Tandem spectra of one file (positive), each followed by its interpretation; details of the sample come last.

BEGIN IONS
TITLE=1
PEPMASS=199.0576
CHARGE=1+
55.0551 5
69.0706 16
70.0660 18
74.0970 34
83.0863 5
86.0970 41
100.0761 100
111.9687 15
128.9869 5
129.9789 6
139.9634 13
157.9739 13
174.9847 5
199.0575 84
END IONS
No confident match or formula. RT 1.2 min.

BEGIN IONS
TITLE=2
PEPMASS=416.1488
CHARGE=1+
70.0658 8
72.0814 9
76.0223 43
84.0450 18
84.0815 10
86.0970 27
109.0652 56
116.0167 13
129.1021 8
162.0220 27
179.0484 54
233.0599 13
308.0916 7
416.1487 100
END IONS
Low-mass fragments fit 129.1021 C6H13N2O+, 109.0652 C7H9O+, 86.0970 C5H12N+, 84.0450 C4H6NO+, 72.0814 C4H10N+. Possible markers: 86.0970 (leucine or isoleucine immonium), 84.0450 (glutamate or glutamine fragment). RT 1.4 min.

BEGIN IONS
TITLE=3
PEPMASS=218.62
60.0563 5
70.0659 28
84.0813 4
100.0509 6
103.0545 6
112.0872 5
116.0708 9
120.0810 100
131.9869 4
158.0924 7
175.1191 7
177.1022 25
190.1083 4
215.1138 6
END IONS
No annotation. RT 0.8 min.

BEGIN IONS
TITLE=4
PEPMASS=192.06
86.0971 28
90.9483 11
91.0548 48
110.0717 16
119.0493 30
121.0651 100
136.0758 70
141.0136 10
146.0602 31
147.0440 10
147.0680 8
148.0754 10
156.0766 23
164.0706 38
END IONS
Low-mass fragments fit 121.0651 C8H9O+, 91.0548 C7H7+. Possible markers: 91.0548 (benzyl or tropylium). RT 1.0 min.

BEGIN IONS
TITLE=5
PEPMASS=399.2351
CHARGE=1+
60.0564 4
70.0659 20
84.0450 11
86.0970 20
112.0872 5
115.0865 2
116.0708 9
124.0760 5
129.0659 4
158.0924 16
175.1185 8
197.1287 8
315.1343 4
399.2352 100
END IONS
Low-mass fragments fit 158.0924 C6H12N3O2+, 129.0659 C5H9N2O2+, 124.0760 C7H10NO+, 116.0708 C5H10NO2+, 115.0865 C5H11N2O+, 112.0872 C5H10N3+, 86.0970 C5H12N+, 84.0450 C4H6NO+. Possible markers: 86.0970 (leucine or isoleucine immonium), 84.0450 (glutamate or glutamine fragment). RT 1.1 min.

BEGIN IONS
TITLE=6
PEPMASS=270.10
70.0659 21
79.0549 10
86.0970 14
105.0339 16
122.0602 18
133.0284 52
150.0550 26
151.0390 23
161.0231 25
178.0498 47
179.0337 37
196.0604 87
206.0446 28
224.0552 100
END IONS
Likely calcium adduct ion: CaC9H18N4O3+. RT 1.5 min.

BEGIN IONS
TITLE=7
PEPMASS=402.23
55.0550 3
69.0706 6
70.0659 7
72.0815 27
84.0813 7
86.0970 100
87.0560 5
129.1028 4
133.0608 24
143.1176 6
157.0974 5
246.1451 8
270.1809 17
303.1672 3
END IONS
Low-mass fragments fit 157.0974 C7H13N2O2+, 86.0970 C5H12N+, 84.0813 C5H10N+. Possible markers: 86.0970 (leucine or isoleucine immonium). RT 1.5 min.

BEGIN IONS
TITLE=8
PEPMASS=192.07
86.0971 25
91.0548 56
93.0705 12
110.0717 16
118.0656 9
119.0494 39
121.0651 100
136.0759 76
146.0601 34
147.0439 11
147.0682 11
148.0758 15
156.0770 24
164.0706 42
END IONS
Unassigned. RT 0.9 min.

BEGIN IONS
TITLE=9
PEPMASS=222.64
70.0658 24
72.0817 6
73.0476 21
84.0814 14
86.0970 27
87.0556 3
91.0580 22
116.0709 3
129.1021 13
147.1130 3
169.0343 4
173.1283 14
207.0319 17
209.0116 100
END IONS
Unassigned. RT 0.8 min.

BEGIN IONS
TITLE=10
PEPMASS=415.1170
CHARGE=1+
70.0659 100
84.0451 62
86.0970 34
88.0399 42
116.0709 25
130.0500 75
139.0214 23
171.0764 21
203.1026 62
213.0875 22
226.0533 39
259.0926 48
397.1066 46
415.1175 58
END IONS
Low-mass fragments fit 171.0764 C7H11N2O3+, 130.0500 C5H8NO3+, 116.0709 C5H10NO2+, 88.0399 C3H6NO2+, 86.0970 C5H12N+. Possible markers: 86.0970 (leucine or isoleucine immonium). RT 1.6 min.

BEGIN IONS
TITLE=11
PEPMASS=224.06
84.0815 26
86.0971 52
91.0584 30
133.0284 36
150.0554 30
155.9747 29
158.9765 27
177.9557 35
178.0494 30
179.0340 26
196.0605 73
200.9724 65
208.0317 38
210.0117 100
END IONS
No annotation. RT 1.5 min.

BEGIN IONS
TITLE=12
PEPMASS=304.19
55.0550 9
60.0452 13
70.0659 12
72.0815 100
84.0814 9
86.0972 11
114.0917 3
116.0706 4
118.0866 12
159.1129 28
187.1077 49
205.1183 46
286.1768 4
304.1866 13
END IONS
Low-mass fragments fit 118.0866 C5H12NO2+. RT 1.5 min.

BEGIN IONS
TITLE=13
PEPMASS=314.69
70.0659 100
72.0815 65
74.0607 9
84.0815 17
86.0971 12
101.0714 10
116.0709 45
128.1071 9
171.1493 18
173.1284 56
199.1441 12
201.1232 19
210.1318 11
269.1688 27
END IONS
Low-mass fragments fit 101.0714 C4H9N2O+, 86.0971 C5H12N+. RT 1.5 min.

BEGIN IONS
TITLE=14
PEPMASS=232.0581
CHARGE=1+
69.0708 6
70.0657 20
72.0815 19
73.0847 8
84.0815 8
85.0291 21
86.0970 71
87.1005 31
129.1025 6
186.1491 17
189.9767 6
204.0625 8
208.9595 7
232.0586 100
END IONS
Low-mass fragments fit 70.0657 C4H8N+. Possible markers: 70.0657 (proline immonium). RT 1.0 min.

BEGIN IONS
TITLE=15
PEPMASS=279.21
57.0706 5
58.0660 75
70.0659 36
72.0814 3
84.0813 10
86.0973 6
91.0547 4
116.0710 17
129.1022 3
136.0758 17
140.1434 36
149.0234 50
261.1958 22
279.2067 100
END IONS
Low-mass fragments fit 91.0547 C7H7+. RT 0.8 min.

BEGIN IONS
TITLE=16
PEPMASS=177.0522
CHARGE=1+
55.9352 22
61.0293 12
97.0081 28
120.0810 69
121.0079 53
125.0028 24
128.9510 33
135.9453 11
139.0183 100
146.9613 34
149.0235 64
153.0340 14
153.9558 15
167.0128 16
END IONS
Unassigned. RT 1.0 min.

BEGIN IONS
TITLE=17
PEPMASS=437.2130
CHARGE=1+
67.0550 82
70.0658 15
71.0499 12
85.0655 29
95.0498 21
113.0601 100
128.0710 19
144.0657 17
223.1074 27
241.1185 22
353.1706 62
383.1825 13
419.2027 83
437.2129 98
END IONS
Low-mass fragments fit 144.0657 C6H10NO3+, 128.0710 C6H10NO2+, 113.0601 C6H9O2+, 95.0498 C6H7O+. RT 1.0 min.

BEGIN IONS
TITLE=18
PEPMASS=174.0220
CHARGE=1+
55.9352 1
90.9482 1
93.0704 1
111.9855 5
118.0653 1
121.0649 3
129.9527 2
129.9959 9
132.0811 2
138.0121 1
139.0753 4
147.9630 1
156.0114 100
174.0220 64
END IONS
Unassigned. RT 0.8 min.

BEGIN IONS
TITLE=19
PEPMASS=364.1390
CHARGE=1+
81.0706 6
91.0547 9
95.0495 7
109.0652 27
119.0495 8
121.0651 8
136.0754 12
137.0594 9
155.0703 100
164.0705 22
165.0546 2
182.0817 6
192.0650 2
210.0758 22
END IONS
Low-mass fragments fit 155.0703 C8H11O3+, 121.0651 C8H9O+, 109.0652 C7H9O+, 95.0495 C6H7O+, 91.0547 C7H7+. RT 1.0 min.

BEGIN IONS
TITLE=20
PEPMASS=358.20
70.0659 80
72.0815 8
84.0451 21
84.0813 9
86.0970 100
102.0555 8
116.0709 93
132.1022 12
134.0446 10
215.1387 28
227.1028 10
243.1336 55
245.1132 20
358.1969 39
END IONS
Low-mass fragments fit 132.1022 C6H14NO2+, 116.0709 C5H10NO2+, 102.0555 C4H8NO2+, 86.0970 C5H12N+, 84.0813 C5H10N+. Possible markers: 86.0970 (leucine or isoleucine immonium). RT 1.5 min.

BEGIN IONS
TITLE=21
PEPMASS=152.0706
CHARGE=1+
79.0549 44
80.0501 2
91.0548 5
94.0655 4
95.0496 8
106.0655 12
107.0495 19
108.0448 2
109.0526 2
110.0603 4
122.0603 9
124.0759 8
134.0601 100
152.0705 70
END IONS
Low-mass fragments fit 124.0759 C7H10NO+, 122.0603 C7H8NO+, 107.0495 C7H7O+, 106.0655 C7H8N+, 95.0496 C6H7O+. RT 1.1 min.

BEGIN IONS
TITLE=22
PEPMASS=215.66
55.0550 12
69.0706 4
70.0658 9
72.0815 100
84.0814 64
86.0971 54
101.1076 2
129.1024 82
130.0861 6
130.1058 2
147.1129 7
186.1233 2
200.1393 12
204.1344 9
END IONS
Not annotated. RT 1.4 min.

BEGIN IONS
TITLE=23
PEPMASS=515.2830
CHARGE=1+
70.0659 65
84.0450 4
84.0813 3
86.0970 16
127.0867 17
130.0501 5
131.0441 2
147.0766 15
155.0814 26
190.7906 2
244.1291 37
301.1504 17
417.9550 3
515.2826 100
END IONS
Low-mass fragments fit 155.0814 C7H11N2O2+, 147.0766 C5H11N2O3+, 130.0501 C5H8NO3+, 127.0867 C6H11N2O+, 86.0970 C5H12N+, 84.0450 C4H6NO+. Possible markers: 86.0970 (leucine or isoleucine immonium). RT 1.4 min.

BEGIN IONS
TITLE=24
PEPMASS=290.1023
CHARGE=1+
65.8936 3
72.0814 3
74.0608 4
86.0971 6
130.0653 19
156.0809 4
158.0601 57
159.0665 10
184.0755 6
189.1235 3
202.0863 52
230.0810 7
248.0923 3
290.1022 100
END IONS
Low-mass fragments fit 159.0665 C8H7N4+, 158.0601 C10H8NO+, 156.0809 C11H10N+, 130.0653 C9H8N+, 86.0971 C5H12N+. Possible markers: 130.0653 (indole methylene). RT 1.3 min.

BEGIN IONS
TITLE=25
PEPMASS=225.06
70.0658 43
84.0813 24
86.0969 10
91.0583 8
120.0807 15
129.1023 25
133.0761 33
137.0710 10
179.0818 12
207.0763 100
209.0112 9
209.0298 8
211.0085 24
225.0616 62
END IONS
Unknown. RT 1.5 min.

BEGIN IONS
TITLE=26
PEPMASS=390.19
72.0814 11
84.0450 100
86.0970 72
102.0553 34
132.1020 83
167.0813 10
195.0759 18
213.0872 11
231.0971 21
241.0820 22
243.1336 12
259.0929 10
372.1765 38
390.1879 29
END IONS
Low-mass fragments fit 132.1020 C6H14NO2+, 102.0553 C4H8NO2+, 86.0970 C5H12N+, 84.0450 C4H6NO+, 72.0814 C4H10N+. Possible markers: 86.0970 (leucine or isoleucine immonium), 84.0450 (glutamate or glutamine fragment). RT 1.4 min.

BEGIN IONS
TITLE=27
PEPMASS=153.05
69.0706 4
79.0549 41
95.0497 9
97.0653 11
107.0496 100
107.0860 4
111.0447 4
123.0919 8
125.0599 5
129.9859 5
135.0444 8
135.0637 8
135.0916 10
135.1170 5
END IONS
Unassigned. RT 1.2 min.

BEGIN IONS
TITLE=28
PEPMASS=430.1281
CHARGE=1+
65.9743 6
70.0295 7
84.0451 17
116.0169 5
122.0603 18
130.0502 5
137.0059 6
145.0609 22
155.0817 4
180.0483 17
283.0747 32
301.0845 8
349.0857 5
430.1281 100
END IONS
Low-mass fragments fit 155.0817 C7H11N2O2+, 145.0609 C5H9N2O3+, 130.0502 C5H8NO3+, 122.0603 C7H8NO+. RT 0.9 min.

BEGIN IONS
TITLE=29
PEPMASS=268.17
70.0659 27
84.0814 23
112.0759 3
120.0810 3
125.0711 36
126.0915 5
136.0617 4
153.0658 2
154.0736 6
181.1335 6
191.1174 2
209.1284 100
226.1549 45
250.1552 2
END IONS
Low-mass fragments fit 84.0814 C5H10N+. Possible markers: 84.0814 (lysine or pipecolate immonium). RT 1.4 min.

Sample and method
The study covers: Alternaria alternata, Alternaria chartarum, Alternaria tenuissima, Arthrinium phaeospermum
Mass spectrometer: Q Exactive Plus
Preparation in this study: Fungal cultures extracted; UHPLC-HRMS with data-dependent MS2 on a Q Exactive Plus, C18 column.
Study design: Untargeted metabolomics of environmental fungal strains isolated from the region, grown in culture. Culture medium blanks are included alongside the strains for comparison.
Method: UHPLC-HRMS ddMS2 C18 Q Exactive Plus
Project: environmental fungi dataset 01
Tags: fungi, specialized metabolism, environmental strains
